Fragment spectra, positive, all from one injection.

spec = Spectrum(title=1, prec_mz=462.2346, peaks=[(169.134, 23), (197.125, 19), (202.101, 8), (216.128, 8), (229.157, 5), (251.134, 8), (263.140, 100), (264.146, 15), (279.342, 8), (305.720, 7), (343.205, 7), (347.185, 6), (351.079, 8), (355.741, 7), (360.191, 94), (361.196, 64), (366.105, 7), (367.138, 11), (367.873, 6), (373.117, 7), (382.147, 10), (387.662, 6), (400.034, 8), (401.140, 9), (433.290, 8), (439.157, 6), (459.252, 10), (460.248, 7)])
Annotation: C20H33N5NaO6+; most likely C20H33N5O6 as [M+Na]+. No structure assigned. Another ion of the same compound would help confirm this. RT 2.0 min.
Peak assignments: 169.134 C9H17N2O+

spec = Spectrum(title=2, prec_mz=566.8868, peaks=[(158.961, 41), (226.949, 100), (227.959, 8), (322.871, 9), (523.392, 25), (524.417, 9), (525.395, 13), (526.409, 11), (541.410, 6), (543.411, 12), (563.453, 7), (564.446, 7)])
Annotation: Likely salt cluster ion: C8O8F12Na5+. RT 7.0 min.

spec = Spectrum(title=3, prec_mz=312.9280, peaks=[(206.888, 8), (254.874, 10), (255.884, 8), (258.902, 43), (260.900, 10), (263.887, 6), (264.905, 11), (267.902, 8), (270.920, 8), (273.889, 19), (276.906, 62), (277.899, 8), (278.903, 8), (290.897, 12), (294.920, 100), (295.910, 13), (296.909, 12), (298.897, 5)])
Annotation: Likely inorganic or metal-containing ion. RT 9.9 min.

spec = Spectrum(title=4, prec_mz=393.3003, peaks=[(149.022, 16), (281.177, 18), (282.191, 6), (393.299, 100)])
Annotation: Best ion formula, uncertain: C22H42NaO4+. RT 5.0 min.

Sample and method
Study organism: Multiple
Mass spectrometer: micrOTOF-Q II
Study design: Soil bacterial isolates were grown in media with high or low phosphate, with or without Arabidopsis root exudate, to see how phosphate and exudate change their metabolites. Each isolate from box one of the library was extracted with ethyl acetate.
Preparation in this study: Ethyl acetate extracts of isolate cultures; LC-MS on micrOTOF-Q II.
Treatment: root exudate added
Extract: ethyl acetate
Strain: isolate 202
Tags: Soil, Roots, Root Exudate, Phosphate
